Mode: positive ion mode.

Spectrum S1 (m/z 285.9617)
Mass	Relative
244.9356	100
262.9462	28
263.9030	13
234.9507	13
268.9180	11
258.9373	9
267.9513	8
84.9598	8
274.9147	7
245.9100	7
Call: Likely inorganic or metal-containing ion. Retention time: 47 s.

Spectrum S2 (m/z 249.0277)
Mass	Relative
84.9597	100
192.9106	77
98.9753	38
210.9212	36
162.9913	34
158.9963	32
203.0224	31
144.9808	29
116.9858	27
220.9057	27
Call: Likely inorganic or metal-containing ion. Retention time: 46 s.

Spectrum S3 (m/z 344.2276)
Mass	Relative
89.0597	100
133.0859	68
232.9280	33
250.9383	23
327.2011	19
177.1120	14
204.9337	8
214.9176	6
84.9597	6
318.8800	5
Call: heptaethylene glycol, OCCOCCOCCOCCOCCOCCOCCO; C14H30O8, [M+NH4]+. No standard was run. This scan alone may not settle the call. Retention time: 51 s.
Fragment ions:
89.0597: C4H9O2+ (piece *CCOCCO)
133.0859: C6H13O3+ (piece *CCOCCOCCO)
177.1120: C8H17O4+ (piece *CCOCCOCCOCCO)
327.2011: C14H31O8+ (NH3 lost)
Chance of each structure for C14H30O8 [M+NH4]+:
heptaethylene glycol, OCCOCCOCCOCCOCCOCCOCCO, p=0.93
something else, p=0.07

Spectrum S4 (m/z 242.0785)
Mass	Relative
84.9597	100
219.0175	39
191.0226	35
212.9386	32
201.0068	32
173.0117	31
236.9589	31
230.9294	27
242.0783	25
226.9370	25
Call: Best ion formula, uncertain: C12H13NNaO3+. This ion alone may not settle the call. Much of the strong signal is not assigned to this ion. Retention time: 60 s.

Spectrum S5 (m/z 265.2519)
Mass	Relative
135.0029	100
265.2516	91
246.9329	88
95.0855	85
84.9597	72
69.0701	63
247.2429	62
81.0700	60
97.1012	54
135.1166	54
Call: Best ion formula, uncertain: C18H33O+. This scan alone may not settle the call. Retention time: 70 s.

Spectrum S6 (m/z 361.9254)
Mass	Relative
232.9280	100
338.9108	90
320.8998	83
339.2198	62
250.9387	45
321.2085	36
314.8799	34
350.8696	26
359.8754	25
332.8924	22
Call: Likely inorganic or metal-containing ion. Retention time: 56 s.

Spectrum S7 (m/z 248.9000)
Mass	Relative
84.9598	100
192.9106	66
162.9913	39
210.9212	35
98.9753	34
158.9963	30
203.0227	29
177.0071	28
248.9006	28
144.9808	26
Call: Likely inorganic or metal-containing ion. Retention time: 50 s.

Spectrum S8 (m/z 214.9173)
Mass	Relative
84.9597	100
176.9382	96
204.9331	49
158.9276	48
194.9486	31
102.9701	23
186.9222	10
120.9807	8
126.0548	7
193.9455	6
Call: Likely inorganic or metal-containing ion. Retention time: 70 s.

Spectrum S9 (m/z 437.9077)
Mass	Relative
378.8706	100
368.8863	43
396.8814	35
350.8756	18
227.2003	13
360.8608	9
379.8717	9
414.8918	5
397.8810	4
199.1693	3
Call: Likely inorganic or metal-containing ion. Retention time: 72 s.

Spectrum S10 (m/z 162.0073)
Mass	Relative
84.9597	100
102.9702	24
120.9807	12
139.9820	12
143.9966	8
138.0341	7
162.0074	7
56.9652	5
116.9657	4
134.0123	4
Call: Likely metal adduct ion. Retention time: 46 s.

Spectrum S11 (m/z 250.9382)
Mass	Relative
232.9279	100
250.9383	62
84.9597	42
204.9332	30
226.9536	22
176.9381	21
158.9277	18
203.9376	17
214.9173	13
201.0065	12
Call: Likely inorganic or metal-containing ion. Retention time: 69 s.

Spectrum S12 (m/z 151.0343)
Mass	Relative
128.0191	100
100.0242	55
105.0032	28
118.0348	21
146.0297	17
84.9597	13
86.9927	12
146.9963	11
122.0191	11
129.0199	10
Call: No annotation. Retention time: 47 s.

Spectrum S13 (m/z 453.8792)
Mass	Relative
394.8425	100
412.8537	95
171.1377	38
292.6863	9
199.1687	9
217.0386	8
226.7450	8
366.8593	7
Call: Likely inorganic or metal-containing ion. Retention time: 55 s.

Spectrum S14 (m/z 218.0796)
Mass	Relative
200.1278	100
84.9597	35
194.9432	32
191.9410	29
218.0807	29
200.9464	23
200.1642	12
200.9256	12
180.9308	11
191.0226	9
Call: Best ion formula, uncertain: C10H13NNaO3+. This ion alone may not settle the call. Retention time: 56 s.

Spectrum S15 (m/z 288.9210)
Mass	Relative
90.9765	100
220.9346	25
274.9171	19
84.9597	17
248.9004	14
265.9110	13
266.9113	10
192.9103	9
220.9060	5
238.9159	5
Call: Likely inorganic or metal-containing ion. Retention time: 70 s.

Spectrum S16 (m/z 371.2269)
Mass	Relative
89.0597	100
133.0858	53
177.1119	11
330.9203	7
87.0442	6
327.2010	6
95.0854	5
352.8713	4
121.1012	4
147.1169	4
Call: Likely Octaethylene glycol, OCCOCCOCCOCCOCCOCCOCCOCCO (C16H34O9, [M+H]+). Retention time: 53 s.
Fragment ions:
87.0442: C4H7O2+
89.0597: C4H9O2+ (piece *CCOCCO)
95.0854: C7H11+
133.0858: C6H13O3+ (piece *CCOCCOCCO)
177.1119: C8H17O4+ (piece *CCOCCOCCOCCO)
327.2010: C14H31O8+ (C2H4O lost)
Chance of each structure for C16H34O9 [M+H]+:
Octaethylene glycol, OCCOCCOCCOCCOCCOCCOCCOCCO, p=0.89
something else, p=0.11

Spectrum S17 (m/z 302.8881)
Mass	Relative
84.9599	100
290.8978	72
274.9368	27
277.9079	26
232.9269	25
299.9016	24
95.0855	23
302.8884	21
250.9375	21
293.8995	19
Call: Likely inorganic or metal-containing ion. Retention time: 65 s.

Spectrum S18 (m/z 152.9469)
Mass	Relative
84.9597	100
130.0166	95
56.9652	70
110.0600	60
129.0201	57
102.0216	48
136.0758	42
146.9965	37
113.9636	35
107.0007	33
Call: Unknown. Retention time: 67 s.

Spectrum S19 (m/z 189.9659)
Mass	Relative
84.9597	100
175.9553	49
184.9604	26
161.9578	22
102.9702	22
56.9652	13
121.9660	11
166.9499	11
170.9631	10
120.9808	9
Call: Likely inorganic or metal-containing ion. Retention time: 59 s.

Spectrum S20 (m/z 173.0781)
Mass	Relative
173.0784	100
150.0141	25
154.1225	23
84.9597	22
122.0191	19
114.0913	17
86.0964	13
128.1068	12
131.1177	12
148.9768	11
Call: Not annotated. Retention time: 68 s.

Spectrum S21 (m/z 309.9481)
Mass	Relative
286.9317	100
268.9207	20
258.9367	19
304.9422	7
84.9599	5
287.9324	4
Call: Likely inorganic or metal-containing ion. Retention time: 57 s.

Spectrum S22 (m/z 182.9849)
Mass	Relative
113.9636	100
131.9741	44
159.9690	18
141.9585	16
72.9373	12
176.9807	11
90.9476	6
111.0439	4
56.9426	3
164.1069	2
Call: Likely inorganic or metal-containing ion. Retention time: 67 s.

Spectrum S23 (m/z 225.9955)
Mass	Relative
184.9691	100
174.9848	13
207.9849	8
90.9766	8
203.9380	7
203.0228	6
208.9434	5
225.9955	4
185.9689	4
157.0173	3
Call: Likely inorganic or metal-containing ion. Retention time: 72 s.

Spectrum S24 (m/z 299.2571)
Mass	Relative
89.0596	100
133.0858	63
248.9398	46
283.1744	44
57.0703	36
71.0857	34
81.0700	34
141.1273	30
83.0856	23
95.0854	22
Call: Ion C18H35O3+, likely [M+H]+ of C18H34O3; structure open. Retention time: 68 s.
Fragment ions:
57.0703: C4H9+
71.0857: C5H11+
81.0700: C6H9+
83.0856: C6H11+
95.0854: C7H11+
141.1273: C9H17O+ (C9H18O2 lost)

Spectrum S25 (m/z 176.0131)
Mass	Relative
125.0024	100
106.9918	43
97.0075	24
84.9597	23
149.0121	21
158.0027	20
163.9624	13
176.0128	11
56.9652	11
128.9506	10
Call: Likely calcium adduct ion: CaC6H6N3O+. Retention time: 71 s.

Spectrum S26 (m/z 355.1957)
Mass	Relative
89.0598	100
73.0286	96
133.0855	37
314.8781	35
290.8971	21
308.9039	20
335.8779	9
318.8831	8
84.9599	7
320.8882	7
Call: Ion C15H31O9+, likely [M+H]+ of C15H30O9; structure open. Retention time: 66 s.
Fragment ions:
73.0286: C3H5O2+
89.0598: C4H9O2+
133.0855: C6H13O3+
Chance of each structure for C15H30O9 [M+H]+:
O=C(O)CCOCCOCCOCCOCCOCCOCCO, p=0.27
O=COCCOCCOCCOCCOCCOCCOCCO (in silico), p=0.12
something else, p=0.61

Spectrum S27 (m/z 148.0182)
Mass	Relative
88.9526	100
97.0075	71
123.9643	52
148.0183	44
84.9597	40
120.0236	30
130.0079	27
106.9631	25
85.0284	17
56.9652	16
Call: Losses from the precursor: H2O to 130.0079, CO to 120.0236. Low-mass fragments fit 85.0284 C4H5O2+. Retention time: 49 s.

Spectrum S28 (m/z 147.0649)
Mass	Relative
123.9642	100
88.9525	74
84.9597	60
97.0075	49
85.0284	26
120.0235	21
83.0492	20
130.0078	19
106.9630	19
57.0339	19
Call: Ion C6H11O4+, likely [M+H]+ of C6H10O4; structure open. Much of the strong signal is not assigned to this ion. Retention time: 47 s.

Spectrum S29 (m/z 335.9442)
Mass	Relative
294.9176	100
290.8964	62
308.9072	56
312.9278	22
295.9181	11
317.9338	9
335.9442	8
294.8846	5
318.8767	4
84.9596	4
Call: Likely inorganic or metal-containing ion. Retention time: 57 s.

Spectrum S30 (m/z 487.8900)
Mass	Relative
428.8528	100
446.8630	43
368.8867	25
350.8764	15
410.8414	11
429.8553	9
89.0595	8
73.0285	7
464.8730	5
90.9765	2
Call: Likely inorganic or metal-containing ion. Retention time: 69 s.

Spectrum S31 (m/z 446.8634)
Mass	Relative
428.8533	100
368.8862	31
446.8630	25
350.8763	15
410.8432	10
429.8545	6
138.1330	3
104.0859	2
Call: Likely inorganic or metal-containing ion. Retention time: 63 s.

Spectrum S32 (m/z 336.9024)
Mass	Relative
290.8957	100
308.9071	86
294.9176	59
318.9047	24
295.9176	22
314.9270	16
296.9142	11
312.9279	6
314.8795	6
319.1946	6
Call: Likely inorganic or metal-containing ion. Retention time: 47 s.

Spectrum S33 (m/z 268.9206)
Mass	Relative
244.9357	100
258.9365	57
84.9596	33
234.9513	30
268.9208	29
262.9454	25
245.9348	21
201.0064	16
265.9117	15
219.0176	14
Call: Likely inorganic or metal-containing ion. Retention time: 48 s.

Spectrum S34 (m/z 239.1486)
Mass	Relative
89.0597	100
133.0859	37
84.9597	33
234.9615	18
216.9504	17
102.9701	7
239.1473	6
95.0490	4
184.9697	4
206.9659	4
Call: Likely pentaethylene glycol, OCCOCCOCCOCCOCCO (C10H22O6, [M+H]+). Retention time: 61 s.
Fragment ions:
89.0597: C4H9O2+ (piece *CCOCCO)
95.0490: C6H7O+ (C4H16O5 lost)
133.0859: C6H13O3+ (piece *CCOCCOCCO)
239.1473: C10H23O6+ precursor
Chance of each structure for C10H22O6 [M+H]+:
pentaethylene glycol, OCCOCCOCCOCCOCCO, p=0.86
something else, p=0.14

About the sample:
MS platform: Q Exactive
Study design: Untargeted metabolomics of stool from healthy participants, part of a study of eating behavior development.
Run type: blank
Method: C18 RP-UHPLC, Q Exactive, positive mode
Dataset: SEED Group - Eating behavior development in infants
Keywords: Metabolomics
